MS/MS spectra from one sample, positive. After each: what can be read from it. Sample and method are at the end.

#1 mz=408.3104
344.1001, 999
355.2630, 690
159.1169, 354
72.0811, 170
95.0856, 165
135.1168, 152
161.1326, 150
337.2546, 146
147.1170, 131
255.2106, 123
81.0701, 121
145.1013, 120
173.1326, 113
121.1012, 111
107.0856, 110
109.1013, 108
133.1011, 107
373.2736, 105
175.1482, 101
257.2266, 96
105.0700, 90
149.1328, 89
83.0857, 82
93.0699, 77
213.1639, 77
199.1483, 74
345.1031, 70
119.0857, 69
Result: Likely formula C24H38O4 ([M+NH4]+, ion C24H42NO4+). Class: Steroids and steroid derivatives. Elutes at 202 s.
Structure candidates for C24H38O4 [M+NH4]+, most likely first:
  0.10 7alpha-hydroxy-3-oxo-5beta-cholan-24-oate, CC(CCC(=O)O)C1CCC2C3C(O)CC4CC(=O)CCC4(C)C3CCC12C
  0.07 3alpha,12beta-Dihydroxy-5beta-chol-9(11)-en-24-oic Acid, CC(CCC(=O)O)C1CCC2C3CCC4CC(O)CCC4(C)C3=CC(O)C12C
  0.07 CC(C=CC(=O)O)C1CCC2C3CC(O)C4CC(O)CCC4(C)C3CCC12C (in silico)
  0.03 CC(O)(CCC(=O)O)C1CCC2C3CC=C4CC(O)CCC4(C)C3CCC21C
  0.03 CC(CCC(=O)O)C1C2CCC3C4C(O)CC5CC(O)CCC5(C)C4CCC321
  0.70 other
Annotated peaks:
  81.0701 C6H9+
  83.0857 C6H11+
  93.0699 C7H9+
  95.0856 C7H11+
  105.0700 C8H9+
  107.0856 C8H11+
  109.1013 C8H13+
  119.0857 C9H11+
  133.1011 C10H13+
  135.1168 C10H15+
  145.1013 C11H13+
  147.1170 C11H15+
  149.1328 C11H17+
  159.1169 C12H15+
  161.1326 C12H17+
  173.1326 C13H17+
  175.1482 C13H19+
  199.1483 C15H19+
  213.1639 C16H21+
  257.2266 C19H29+
  355.2630 C24H35O2+
  373.2736 C24H37O3+

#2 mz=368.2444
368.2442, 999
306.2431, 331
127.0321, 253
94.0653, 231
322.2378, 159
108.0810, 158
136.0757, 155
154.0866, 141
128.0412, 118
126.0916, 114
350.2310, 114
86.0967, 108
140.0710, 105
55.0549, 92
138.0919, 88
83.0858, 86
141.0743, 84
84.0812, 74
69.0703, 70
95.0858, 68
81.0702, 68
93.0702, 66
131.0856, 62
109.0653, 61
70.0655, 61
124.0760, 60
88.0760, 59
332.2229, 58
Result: Tentative composition C20H34NO5+. Elutes at 208 s.
Annotated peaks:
  55.0549 C4H7+
  69.0703 C5H9+
  70.0655 C4H8N+
  81.0702 C6H9+
  83.0858 C6H11+
  84.0812 C5H10N+
  86.0967 C5H12N+
  88.0760 C4H10NO+
  93.0702 C7H9+
  94.0653 C6H8N+
  95.0858 C7H11+
  108.0810 C7H10N+
  109.0653 C7H9O+
  124.0760 C7H10NO+
  126.0916 C7H12NO+
  131.0856 C10H11+
  136.0757 C8H10NO+
  138.0919 C8H12NO+
  140.0710 C7H10NO2+
  154.0866 C8H12NO2+
  306.2431 C19H32NO2+
  322.2378 C19H32NO3+
  332.2229 C20H30NO3+
  368.2442 C20H34NO5+ (precursor)

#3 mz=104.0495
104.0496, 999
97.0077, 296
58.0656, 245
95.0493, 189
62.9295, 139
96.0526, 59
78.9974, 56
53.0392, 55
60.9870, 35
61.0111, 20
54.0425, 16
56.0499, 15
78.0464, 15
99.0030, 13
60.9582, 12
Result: Formula: undetermined. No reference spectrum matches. Elutes at 193 s.

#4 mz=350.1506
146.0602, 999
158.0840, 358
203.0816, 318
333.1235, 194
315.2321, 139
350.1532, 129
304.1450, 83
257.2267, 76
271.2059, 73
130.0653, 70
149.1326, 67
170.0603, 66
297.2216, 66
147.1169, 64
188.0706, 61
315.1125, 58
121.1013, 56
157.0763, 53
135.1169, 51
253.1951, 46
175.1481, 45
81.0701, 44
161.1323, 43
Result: Losses from the precursor: NH3 to 333.1235. Candidate ion formulas, none certain: C20H20N3O3+ (79% of fragment height). Top candidate: [M+H]+ of C20H19N3O3. Under C20H20N3O3+: peaks explained: 333.1235 C20H17N2O3+, 315.1125 C20H15N2O2+, 304.1450 C19H18N3O+, 203.0816 C11H11N2O2+, 188.0706 C11H10NO2+, 170.0603 C11H8NO+, 157.0763 C10H9N2+, 147.1169 C11H15+, 146.0602 C9H8NO+, 135.1169 C10H15+, 130.0653 C9H8N+, 81.0701 C6H9+. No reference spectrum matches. Elutes at 195 s.

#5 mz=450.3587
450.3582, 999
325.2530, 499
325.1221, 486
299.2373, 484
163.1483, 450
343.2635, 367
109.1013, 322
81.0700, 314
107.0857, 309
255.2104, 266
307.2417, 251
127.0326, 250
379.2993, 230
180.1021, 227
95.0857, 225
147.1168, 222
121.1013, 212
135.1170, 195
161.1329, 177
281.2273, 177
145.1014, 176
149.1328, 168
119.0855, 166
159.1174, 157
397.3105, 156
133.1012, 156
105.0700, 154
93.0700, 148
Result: Tentative composition C27H48NO4+. Class: Steroids and steroid derivatives. Elutes at 206 s.
Structure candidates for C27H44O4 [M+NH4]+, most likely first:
  0.11 Calcitetrol, C=C1C(=CC=C2CCCC3(C)C2CCC3C(C)CCC(O)C(C)(C)O)CC(O)CC1O
  0.89 other
Annotated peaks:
  81.0700 C6H9+
  93.0700 C7H9+
  95.0857 C7H11+
  105.0700 C8H9+
  107.0857 C8H11+
  109.1013 C8H13+
  119.0855 C9H11+
  133.1012 C10H13+
  135.1170 C10H15+
  145.1014 C11H13+
  147.1168 C11H15+
  149.1328 C11H17+
  159.1174 C12H15+
  161.1329 C12H17+
  163.1483 C12H19+
  180.1021 C10H14NO2+
  379.2993 C27H39O+
  397.3105 C27H41O2+
  450.3582 C27H48NO4+ (precursor)

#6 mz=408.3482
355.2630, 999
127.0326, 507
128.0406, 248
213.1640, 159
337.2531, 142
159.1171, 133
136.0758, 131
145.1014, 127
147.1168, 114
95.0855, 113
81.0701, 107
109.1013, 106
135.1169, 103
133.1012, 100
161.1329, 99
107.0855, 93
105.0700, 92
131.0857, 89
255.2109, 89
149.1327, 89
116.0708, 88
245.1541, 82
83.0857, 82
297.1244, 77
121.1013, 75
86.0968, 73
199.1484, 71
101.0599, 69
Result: Low-mass fragments fit 161.1329 C12H17+, 159.1171 C12H15+, 149.1327 C11H17+, 147.1168 C11H15+, 145.1014 C11H13+, 136.0758 C8H10NO+, 135.1169 C10H15+, 133.1012 C10H13+, 131.0857 C10H11+, 116.0708 C5H10NO2+, 109.1013 C8H13+, 107.0855 C8H11+, 105.0700 C8H9+, 101.0599 C5H9O2+, 95.0855 C7H11+, 86.0968 C5H12N+, 83.0857 C6H11+, 81.0701 C6H9+. Formula: undetermined. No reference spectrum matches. Elutes at 206 s.

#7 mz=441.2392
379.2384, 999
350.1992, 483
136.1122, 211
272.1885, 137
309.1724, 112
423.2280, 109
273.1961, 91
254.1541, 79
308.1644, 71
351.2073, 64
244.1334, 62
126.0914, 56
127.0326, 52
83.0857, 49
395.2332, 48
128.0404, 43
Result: Likely formula C25H32N2O5 ([M+H]+, ion C25H33N2O5+). Elutes at 197 s.
Annotated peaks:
  83.0857 C6H11+
  126.0914 C7H12NO+
  136.1122 C9H14N+
  244.1334 C15H18NO2+
  254.1541 C17H20NO+
  272.1885 C17H24N2O+•
  273.1961 C17H25N2O+
  308.1644 C20H22NO2+
  309.1724 C20H23NO2+•
  350.1992 C22H26N2O2+•
  351.2073 C22H27N2O2+
  379.2384 C24H31N2O2+
  395.2332 C24H31N2O3+
  423.2280 C25H31N2O4+

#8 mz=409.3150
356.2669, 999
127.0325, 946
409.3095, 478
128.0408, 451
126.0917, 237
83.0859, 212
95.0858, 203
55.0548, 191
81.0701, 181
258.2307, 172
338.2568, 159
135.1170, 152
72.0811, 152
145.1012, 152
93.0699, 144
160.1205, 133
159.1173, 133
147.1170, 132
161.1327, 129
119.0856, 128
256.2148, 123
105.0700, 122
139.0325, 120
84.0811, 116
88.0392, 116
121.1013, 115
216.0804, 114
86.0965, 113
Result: Tentative composition C24H42NO4+. The selected precursor is its M+1 isotope peak. Elutes at 213 s.

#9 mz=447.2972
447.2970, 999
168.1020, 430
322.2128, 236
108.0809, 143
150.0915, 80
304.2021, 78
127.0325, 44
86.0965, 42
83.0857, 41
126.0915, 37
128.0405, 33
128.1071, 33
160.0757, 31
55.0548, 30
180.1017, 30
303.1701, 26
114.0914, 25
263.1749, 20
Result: Tentative composition C24H39N4O4+. Elutes at 200 s.
Annotated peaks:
  55.0548 C4H7+
  83.0857 C6H11+
  86.0965 C5H12N+
  108.0809 C7H10N+
  114.0914 C6H12NO+
  126.0915 C7H12NO+
  128.1071 C7H14NO+
  150.0915 C9H12NO+
  160.0757 C10H10NO+
  168.1020 C9H14NO2+
  180.1017 C10H14NO2+
  263.1749 C15H23N2O2+
  303.1701 C17H23N2O3+
  304.2021 C17H26N3O2+
  322.2128 C17H28N3O3+
  447.2970 C24H39N4O4+ (precursor)

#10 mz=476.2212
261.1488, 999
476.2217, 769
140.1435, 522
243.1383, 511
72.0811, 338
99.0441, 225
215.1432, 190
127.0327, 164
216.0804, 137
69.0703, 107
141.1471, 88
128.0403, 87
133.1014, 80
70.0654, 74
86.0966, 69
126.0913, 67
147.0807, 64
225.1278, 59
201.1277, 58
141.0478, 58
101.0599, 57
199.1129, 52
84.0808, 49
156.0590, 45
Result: Low-mass fragments fit 140.1435 C9H18N+, 133.1014 C10H13+, 126.0913 C7H12NO+, 101.0599 C5H9O2+, 99.0441 C5H7O2+, 86.0966 C5H12N+, 72.0811 C4H10N+, 70.0654 C4H8N+, 69.0703 C5H9+. Candidate ion formulas, none certain: C24H34N3O5S+ (96% of fragment height). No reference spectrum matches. Elutes at 192 s.

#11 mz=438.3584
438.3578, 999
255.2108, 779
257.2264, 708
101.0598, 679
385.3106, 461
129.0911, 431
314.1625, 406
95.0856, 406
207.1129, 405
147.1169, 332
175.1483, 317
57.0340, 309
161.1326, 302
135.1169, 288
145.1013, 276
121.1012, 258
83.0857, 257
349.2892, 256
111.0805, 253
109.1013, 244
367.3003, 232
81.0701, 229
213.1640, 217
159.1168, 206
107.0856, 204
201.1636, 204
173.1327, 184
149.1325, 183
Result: Low-mass fragments fit 173.1327 C13H17+, 161.1326 C12H17+, 159.1168 C12H15+, 149.1325 C11H17+, 147.1169 C11H15+, 145.1013 C11H13+, 135.1169 C10H15+, 129.0911 C7H13O2+, 111.0805 C7H11O+, 109.1013 C8H13+, 107.0856 C8H11+, 101.0598 C5H9O2+, 95.0856 C7H11+, 83.0857 C6H11+, 81.0701 C6H9+, 57.0340 C3H5O+. Candidate ion formulas, none certain: C26H48NO4+ (75% of fragment height). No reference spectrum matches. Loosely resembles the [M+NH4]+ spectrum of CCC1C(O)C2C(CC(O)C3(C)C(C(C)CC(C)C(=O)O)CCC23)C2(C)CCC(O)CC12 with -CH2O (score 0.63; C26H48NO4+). Elutes at 205 s.

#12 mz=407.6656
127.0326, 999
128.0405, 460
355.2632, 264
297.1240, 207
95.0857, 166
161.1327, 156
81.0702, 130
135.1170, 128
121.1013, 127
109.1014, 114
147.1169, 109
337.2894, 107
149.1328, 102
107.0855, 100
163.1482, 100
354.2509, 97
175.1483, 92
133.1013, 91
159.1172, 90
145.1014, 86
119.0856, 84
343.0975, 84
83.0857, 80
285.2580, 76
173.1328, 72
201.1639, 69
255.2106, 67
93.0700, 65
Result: Low-mass fragments fit 173.1328 C13H17+, 163.1482 C12H19+, 161.1327 C12H17+, 159.1172 C12H15+, 149.1328 C11H17+, 147.1169 C11H15+, 145.1014 C11H13+, 135.1170 C10H15+, 133.1013 C10H13+, 119.0856 C9H11+, 109.1014 C8H13+, 107.0855 C8H11+, 95.0857 C7H11+, 93.0700 C7H9+, 83.0857 C6H11+, 81.0702 C6H9+. Formula: undetermined. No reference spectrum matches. Elutes at 208 s.

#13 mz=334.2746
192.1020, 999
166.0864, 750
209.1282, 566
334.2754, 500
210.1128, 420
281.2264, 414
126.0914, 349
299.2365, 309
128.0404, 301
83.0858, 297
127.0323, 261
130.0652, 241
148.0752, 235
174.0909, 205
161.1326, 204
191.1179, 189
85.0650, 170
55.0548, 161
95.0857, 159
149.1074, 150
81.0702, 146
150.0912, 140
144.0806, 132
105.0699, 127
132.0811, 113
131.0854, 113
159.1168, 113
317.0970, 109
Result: Tentative composition C21H36NO2+. Elutes at 207 s.
Structure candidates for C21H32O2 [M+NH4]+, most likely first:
  0.16 pregnenolone, CC(=O)C1CCC2C3CC=C4CC(O)CCC4(C)C3CCC12C
  0.05 CC1(O)CC23CCC4C(CC=C5CC(O)CCC54C)C2CCC13
  0.04 5beta-pregnan-3,20-dione, CC(=O)C1CCC2C3CCC4CC(=O)CCC4(C)C3CCC12C
  0.75 other
Annotated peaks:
  55.0548 C4H7+
  81.0702 C6H9+
  83.0858 C6H11+
  85.0650 C5H9O+
  95.0857 C7H11+
  105.0699 C8H9+
  126.0914 C7H12NO+
  130.0652 C9H8N+
  131.0854 C10H11+
  132.0811 C9H10N+
  144.0806 C10H10N+
  148.0752 C9H10NO+
  150.0912 C9H12NO+
  159.1168 C12H15+
  161.1326 C12H17+
  166.0864 C9H12NO2+
  174.0909 C11H12NO+
  192.1020 C11H14NO2+
  281.2264 C21H29+
  299.2365 C21H31O+
  334.2754 C21H36NO2+ (precursor)

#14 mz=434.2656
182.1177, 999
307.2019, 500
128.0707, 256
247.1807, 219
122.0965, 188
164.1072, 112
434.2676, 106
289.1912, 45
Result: Tentative composition C23H36N3O5+. Elutes at 203 s.
Annotated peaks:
  122.0965 C8H12N+
  128.0707 C6H10NO2+
  164.1072 C10H14NO+
  182.1177 C10H16NO2+
  247.1807 C15H23N2O+
  289.1912 C17H25N2O2+
  307.2019 C17H27N2O3+
  434.2676 C23H36N3O5+ (precursor)

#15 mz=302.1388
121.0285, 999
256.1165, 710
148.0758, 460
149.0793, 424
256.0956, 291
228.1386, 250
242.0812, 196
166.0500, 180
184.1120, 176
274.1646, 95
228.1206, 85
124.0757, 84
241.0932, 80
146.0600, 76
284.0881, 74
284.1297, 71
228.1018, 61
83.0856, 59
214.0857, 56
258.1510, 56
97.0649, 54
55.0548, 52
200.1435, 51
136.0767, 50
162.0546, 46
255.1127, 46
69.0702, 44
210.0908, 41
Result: Likely formula C17H19NO4 ([M+H]+, ion C17H20NO4+). Elutes at 211 s.
Annotated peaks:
  55.0548 C4H7+
  69.0702 C5H9+
  83.0856 C6H11+
  97.0649 C6H9O+
  121.0285 C7H5O2+
  124.0757 C7H10NO+
  136.0767 C8H10NO+
  146.0600 C9H8NO+
  148.0758 C9H10NO+
  162.0546 C9H8NO2+
  166.0500 C8H8NO3+
  184.1120 C13H14N+
  200.1435 C14H18N+
  210.0908 C14H12NO+
  214.0857 C13H12NO2+
  228.1018 C14H14NO2+
  228.1386 C15H18NO+
  242.0812 C14H12NO3+

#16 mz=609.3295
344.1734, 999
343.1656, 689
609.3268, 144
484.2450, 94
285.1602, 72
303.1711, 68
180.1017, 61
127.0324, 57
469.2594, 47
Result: Tentative composition C33H45N4O7+. Elutes at 208 s.
Annotated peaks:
  180.1017 C10H14NO2+
  285.1602 C17H21N2O2+
  303.1711 C17H23N2O3+
  343.1656 C19H23N2O4+
  344.1734 C19H24N2O4+•
  469.2594 C28H37O6+
  484.2450 C26H34N3O6+
  609.3268 C33H45N4O7+ (precursor)

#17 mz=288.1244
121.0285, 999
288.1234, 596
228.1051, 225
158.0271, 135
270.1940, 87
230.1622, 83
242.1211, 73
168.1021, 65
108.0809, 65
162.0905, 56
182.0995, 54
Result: Tentative composition C16H18NO4+. Elutes at 210 s.
Annotated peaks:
  108.0809 C7H10N+
  121.0285 C7H5O2+
  162.0905 C10H12NO+
  168.1021 C9H14NO2+
  288.1234 C16H18NO4+ (precursor)

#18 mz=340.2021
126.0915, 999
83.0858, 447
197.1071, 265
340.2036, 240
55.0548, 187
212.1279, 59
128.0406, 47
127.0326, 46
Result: Tentative composition C20H26N3O2+. Elutes at 195 s.
Annotated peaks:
  55.0548 C4H7+
  83.0858 C6H11+
  126.0915 C7H12NO+
  197.1071 C13H13N2+
  340.2036 C20H26N3O2+ (precursor)

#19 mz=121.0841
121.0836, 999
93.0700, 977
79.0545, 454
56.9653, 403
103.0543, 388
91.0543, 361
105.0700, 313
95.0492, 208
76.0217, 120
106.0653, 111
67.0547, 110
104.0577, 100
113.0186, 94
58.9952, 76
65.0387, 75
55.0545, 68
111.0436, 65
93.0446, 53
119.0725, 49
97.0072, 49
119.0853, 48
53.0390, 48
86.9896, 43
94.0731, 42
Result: Tentative composition C8H10N+. The selected precursor is its M+1 isotope peak. Elutes at 194 s.

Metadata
Source given for the study: environmental samples
Mass spectrometer: Q Exactive
This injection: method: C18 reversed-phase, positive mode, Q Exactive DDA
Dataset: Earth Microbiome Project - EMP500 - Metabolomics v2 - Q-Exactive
